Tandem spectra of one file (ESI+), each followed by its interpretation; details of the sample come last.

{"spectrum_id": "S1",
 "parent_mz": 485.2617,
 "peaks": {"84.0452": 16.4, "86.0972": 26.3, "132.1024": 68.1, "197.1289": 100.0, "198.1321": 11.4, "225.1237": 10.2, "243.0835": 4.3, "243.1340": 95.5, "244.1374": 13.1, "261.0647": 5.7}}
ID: Tentative composition C22H37N4O8+. Estimated probability 0.90. tR 179 s.
Assigned peaks: 84.0452 C4H6NO+; 86.0972 C5H12N+; 132.1024 C6H14NO2+; 197.1289 C10H17N2O2+; 225.1237 C11H17N2O3+; 243.0835 C6H15N2O8+; 243.1340 C11H19N2O4+

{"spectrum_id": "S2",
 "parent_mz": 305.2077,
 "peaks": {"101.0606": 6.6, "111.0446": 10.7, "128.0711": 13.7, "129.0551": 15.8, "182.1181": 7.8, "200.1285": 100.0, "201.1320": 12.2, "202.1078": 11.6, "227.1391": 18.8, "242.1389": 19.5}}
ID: Low-mass fragments fit 111.0446 C6H7O2+, 101.0606 C5H9O2+. Formula: undetermined. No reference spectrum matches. tR 176 s.

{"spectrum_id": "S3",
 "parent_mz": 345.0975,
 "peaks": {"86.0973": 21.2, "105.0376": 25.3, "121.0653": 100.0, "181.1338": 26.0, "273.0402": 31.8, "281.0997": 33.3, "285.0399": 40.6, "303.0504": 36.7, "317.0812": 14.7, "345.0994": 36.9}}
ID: Precursor loses C3H6 to 303.0504. Low-mass fragments fit 86.0973 C5H12N+. Often a marker: 86.0973 (leucine or isoleucine immonium); isomers are possible. Formula: undetermined. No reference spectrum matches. tR 186 s.

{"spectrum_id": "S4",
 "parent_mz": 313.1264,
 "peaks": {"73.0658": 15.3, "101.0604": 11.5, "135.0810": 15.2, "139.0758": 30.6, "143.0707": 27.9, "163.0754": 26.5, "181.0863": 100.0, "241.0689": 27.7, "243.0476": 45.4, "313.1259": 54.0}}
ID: Precursor loses C5H8O4 to 181.0863. Low-mass fragments fit 101.0604 C5H9O2+, 73.0658 C4H9O+. Formula: undetermined. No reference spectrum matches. tR 178 s.

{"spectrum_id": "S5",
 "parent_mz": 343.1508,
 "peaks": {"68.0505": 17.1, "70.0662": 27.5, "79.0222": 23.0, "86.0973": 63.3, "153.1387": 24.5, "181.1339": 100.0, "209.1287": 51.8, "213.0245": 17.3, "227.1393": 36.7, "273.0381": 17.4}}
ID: Tentative composition C15H23N2O7+. The call may need more than this one scan. Estimated probability 0.54. tR 175 s.
Assigned peaks: 68.0505 C4H6N+; 70.0662 C4H8N+; 86.0973 C5H12N+; 153.1387 C9H17N2+; 181.1339 C10H17N2O+; 209.1287 C11H17N2O2+; 227.1393 C11H19N2O3+

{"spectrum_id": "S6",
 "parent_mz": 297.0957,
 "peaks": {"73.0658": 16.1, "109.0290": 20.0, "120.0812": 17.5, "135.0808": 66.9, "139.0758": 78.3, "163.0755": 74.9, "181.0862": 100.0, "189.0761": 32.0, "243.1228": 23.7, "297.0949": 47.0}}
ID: Low-mass fragments fit 120.0812 C8H10N+, 109.0290 C6H5O2+, 73.0658 C4H9O+. Often a marker: 120.0812 (phenylalanine immonium); isomers are possible. Formula: undetermined. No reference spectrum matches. tR 184 s.

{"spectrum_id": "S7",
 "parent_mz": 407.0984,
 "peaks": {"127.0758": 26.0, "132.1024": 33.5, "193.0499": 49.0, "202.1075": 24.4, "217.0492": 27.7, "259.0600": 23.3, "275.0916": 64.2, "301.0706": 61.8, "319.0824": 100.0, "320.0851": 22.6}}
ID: Formula: undetermined. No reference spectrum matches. tR 180 s.

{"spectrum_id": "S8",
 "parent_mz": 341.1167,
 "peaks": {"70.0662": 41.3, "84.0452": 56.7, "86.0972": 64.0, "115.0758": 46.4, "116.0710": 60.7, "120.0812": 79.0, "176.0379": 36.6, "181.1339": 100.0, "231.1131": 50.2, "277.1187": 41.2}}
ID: Ion C15H21N2O5S+, likely [M+H]+ of C15H20N2O5S; structure open. Estimated probability 0.82. tR 182 s.
Assigned peaks: 70.0662 C4H8N+; 84.0452 C4H6NO+; 86.0972 C5H12N+; 115.0758 C6H11O2+; 116.0710 C5H10NO2+; 120.0812 C8H10N+; 176.0379 C6H10NO3S+; 181.1339 C10H17N2O+; 231.1131 C13H15N2O2+; 277.1187 C14H17N2O4+
Possible structures for C15H20N2O5S [M+H]+ (probability): 16% CS(=O)CCC(NC=O)C(=O)NC(Cc1ccccc1)C(=O)O (in silico); 84% none of these

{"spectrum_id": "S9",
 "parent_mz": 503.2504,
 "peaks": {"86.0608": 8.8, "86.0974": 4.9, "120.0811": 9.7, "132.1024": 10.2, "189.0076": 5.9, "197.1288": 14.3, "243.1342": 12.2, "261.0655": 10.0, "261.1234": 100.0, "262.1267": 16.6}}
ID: Low-mass fragments fit 120.0811 C8H10N+, 86.0608 C4H8NO+. Formula: undetermined. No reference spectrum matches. tR 183 s.

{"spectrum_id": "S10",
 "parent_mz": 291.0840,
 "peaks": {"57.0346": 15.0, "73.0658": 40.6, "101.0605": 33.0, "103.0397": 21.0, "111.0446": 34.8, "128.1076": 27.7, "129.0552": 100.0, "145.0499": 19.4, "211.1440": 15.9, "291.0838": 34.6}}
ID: Low-mass fragments fit 128.1076 C7H14NO+, 111.0446 C6H7O2+, 103.0397 C4H7O3+, 101.0605 C5H9O2+, 73.0658 C4H9O+, 57.0346 C3H5O+. Formula: undetermined. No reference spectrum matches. tR 184 s.

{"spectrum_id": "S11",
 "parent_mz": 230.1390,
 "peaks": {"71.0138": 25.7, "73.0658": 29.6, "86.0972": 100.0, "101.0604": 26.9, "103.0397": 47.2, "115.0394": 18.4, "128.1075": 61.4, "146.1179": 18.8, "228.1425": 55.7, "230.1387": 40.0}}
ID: Tentative composition C11H20NO4+. The call may need more than this one scan. Estimated probability 0.58. tR 182 s.
Assigned peaks: 71.0138 C3H3O2+; 73.0658 C4H9O+; 86.0972 C5H12N+; 101.0604 C5H9O2+; 103.0397 C4H7O3+; 115.0394 C5H7O3+; 128.1075 C7H14NO+; 146.1179 C7H16NO2+; 230.1387 precursor
Possible structures for C11H19NO4 [M+H]+ (probability): 13% 4-methyl-2-(4-oxopentanoylamino)pentanoic acid, CC(=O)CCC(=O)NC(CC(C)C)C(=O)O; 87% none of these

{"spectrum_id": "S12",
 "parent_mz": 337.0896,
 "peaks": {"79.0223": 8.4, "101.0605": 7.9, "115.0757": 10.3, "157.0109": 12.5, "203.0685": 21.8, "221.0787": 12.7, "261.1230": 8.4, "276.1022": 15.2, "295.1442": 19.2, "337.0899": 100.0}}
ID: Low-mass fragments fit 101.0605 C5H9O2+. Formula: undetermined. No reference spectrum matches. tR 172 s.

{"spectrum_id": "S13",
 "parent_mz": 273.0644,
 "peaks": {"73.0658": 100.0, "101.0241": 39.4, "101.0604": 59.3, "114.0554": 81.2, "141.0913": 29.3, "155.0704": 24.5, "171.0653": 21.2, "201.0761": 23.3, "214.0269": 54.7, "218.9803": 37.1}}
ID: Low-mass fragments fit 114.0554 C5H8NO2+, 101.0604 C5H9O2+, 101.0241 C4H5O3+, 73.0658 C4H9O+. Formula: undetermined. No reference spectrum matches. tR 173 s.

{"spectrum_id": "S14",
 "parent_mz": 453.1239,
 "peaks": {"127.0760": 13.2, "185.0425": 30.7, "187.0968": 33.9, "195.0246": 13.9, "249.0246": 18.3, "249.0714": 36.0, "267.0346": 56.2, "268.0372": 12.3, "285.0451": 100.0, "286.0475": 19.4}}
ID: Low-mass fragments fit 127.0760 C7H11O2+. Candidate ion formulas, none certain: C20H26N2O6PS+, score 0.12; C22H21N4O5S+, score 0.08. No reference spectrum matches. tR 182 s.

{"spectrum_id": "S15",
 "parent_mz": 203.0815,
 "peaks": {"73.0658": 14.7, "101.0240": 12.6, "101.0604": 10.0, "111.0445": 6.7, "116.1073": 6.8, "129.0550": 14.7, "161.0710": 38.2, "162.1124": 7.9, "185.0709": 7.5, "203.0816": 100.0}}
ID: Ion C11H11N2O2+, likely [M+H]+ of C11H10N2O2; structure open. tR 183 s.

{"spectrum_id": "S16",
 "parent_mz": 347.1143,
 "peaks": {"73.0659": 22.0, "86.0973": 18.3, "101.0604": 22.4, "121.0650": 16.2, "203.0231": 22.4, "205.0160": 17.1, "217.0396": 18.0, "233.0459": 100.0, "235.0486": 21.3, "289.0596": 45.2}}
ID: Low-mass fragments fit 101.0604 C5H9O2+, 86.0973 C5H12N+, 73.0659 C4H9O+. Often a marker: 86.0973 (leucine or isoleucine immonium); isomers are possible. Formula: undetermined. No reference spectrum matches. tR 176 s.

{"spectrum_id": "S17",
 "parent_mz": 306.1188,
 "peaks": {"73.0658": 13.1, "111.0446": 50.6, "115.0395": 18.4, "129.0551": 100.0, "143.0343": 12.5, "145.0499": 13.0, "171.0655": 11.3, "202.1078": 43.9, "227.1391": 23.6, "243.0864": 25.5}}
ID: Candidate ion formulas, none certain: C12H20NO8+, score 0.88. If C12H20NO8+: fragment formulas: 243.0864 C11H15O6+, 202.1078 C9H16NO4+, 171.0655 C8H11O4+, 145.0499 C6H9O4+, 143.0343 C6H7O4+, 129.0551 C6H9O3+, 115.0395 C5H7O3+, 111.0446 C6H7O2+, 73.0658 C4H9O+. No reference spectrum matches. tR 171 s.

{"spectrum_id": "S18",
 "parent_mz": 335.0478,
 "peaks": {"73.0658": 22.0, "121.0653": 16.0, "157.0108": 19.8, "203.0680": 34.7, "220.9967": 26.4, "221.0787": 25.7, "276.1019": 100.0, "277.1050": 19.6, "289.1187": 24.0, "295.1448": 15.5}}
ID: Low-mass fragments fit 73.0658 C4H9O+. Formula: undetermined. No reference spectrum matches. tR 172 s.

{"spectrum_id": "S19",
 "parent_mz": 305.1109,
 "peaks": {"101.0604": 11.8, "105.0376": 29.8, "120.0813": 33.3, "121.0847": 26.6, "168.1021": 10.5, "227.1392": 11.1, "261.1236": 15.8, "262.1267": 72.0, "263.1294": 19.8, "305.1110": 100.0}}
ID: Low-mass fragments fit 120.0813 C8H10N+, 101.0604 C5H9O2+. Often a marker: 120.0813 (phenylalanine immonium); isomers are possible. Formula: undetermined. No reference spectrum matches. tR 185 s.

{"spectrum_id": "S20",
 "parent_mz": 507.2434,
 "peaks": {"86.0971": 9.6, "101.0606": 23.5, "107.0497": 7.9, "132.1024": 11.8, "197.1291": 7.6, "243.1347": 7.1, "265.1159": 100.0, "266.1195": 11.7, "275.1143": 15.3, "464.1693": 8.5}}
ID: Tentative composition C22H36N4NaO8+. Another ion of the same compound would help confirm this. Estimated probability 0.85. tR 182 s.
Assigned peaks: 86.0971 C5H12N+; 101.0606 C5H9O2+; 107.0497 C7H7O+; 132.1024 C6H14NO2+; 197.1291 C10H17N2O2+; 243.1347 C11H19N2O4+

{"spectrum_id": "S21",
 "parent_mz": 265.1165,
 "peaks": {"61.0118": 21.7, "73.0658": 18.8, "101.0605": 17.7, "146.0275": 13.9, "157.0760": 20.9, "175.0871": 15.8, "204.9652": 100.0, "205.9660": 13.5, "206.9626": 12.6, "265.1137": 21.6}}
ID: Low-mass fragments fit 157.0760 C10H9N2+, 101.0605 C5H9O2+, 73.0658 C4H9O+. Formula: undetermined. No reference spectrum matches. tR 180 s.

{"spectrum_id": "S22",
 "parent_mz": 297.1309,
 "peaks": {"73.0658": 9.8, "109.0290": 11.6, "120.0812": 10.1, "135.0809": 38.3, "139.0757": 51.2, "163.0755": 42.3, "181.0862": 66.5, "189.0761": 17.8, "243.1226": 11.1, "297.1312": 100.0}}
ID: Low-mass fragments fit 120.0812 C8H10N+, 73.0658 C4H9O+. Often a marker: 120.0812 (phenylalanine immonium); isomers are possible. Formula: undetermined. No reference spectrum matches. tR 184 s.

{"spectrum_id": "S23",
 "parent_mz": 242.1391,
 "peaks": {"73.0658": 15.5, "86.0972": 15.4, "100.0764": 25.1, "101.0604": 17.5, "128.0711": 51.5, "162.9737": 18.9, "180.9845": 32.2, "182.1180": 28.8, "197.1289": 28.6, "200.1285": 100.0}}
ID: Tentative composition C12H20NO4+. Estimated probability 0.79. tR 176 s.
Assigned peaks: 73.0658 C4H9O+; 86.0972 C5H12N+; 100.0764 C5H10NO+; 101.0604 C5H9O2+; 128.0711 C6H10NO2+; 182.1180 C10H16NO2+; 200.1285 C10H18NO3+
Possible structures for C12H19NO4 [M+H]+ (probability): 20% CC(=O)OC(=O)CC(C)(C)C1=NC(C)(C)CO1; 6% tert-butyl 5-ethyl-2,4-dioxopiperidine-1-carboxylate, CCC1CN(C(=O)OC(C)(C)C)C(=O)CC1=O; 4% CC(=O)OC1CC2CC(OC(C)=O)C(C1)N2C; 70% none of these

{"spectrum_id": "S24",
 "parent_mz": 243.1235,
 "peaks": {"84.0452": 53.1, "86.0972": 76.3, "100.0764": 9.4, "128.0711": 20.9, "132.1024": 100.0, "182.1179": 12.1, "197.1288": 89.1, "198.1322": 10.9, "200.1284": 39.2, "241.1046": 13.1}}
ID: Low-mass fragments fit 100.0764 C5H10NO+, 86.0972 C5H12N+, 84.0452 C4H6NO+. Often a marker: 86.0972 (leucine or isoleucine immonium), 84.0452 (glutamate or glutamine fragment); isomers are possible. Formula: undetermined. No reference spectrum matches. tR 178 s.

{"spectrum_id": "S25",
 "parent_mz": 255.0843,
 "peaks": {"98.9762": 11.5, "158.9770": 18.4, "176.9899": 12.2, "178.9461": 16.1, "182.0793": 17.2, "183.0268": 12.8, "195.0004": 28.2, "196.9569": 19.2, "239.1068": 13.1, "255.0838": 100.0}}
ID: Formula: undetermined. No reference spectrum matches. tR 172 s.

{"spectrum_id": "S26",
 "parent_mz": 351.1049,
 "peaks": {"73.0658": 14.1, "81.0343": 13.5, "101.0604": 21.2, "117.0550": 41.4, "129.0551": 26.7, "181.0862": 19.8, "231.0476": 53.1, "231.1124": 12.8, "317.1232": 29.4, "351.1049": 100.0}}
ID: Low-mass fragments fit 117.0550 C5H9O3+, 101.0604 C5H9O2+, 81.0343 C5H5O+, 73.0658 C4H9O+. Formula: undetermined. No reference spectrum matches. tR 184 s.

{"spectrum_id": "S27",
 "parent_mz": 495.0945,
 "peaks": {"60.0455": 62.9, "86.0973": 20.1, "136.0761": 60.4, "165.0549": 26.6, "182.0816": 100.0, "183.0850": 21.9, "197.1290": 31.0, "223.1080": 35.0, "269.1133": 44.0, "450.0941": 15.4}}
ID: Low-mass fragments fit 86.0973 C5H12N+, 60.0455 C2H6NO+. Often a marker: 86.0973 (leucine or isoleucine immonium); isomers are possible. Formula: undetermined. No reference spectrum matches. tR 183 s.

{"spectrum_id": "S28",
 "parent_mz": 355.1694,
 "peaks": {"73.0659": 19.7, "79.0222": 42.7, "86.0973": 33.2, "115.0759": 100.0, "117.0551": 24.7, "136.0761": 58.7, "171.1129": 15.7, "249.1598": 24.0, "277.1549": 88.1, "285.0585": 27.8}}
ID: Low-mass fragments fit 117.0551 C5H9O3+, 86.0973 C5H12N+, 73.0659 C4H9O+. Often a marker: 86.0973 (leucine or isoleucine immonium); isomers are possible. Candidate ion formulas, none certain: C17H27N2O4S+, score 0.10. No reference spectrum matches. tR 177 s.

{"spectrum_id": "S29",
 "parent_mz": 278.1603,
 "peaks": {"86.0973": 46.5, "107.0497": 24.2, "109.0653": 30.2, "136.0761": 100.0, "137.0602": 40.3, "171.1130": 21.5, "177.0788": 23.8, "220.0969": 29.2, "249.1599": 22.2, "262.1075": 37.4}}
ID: Tentative composition C12H24NO6+. Another ion of the same compound would help confirm this. Estimated probability 0.80. tR 174 s.
Assigned peaks: 86.0973 C5H12N+; 107.0497 C7H7O+; 109.0653 C7H9O+; 136.0761 C8H10NO+; 137.0602 C8H9O2+; 177.0788 C10H11NO2+•

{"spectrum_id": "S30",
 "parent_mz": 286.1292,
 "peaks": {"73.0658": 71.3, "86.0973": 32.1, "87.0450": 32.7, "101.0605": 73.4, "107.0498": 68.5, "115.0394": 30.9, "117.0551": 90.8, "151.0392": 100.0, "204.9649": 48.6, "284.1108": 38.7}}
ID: Tentative composition C13H20NO6+. The call may need more than this one scan. Estimated probability 0.58. tR 177 s.
Assigned peaks: 73.0658 C4H9O+; 86.0973 C5H12N+; 87.0450 C4H7O2+; 101.0605 C5H9O2+; 107.0498 C7H7O+; 115.0394 C5H7O3+; 117.0551 C5H9O3+; 151.0392 C8H7O3+
Possible structures for C13H19NO6 [M+H]+ (probability): 14% NCc1ccccc1OC1OC(CO)C(O)C(O)C1O; 86% none of these

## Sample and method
Species: Fusarium fujikuroi
MS platform: Q Exactive
Treatment: unconditioned medium control
Material: culture extract
Medium: low-nitrogen ICI medium (6 mM NH4NO3)
Dataset: Fusarium
Keywords: Co-Culture 10% ICI 100% ICI
Repository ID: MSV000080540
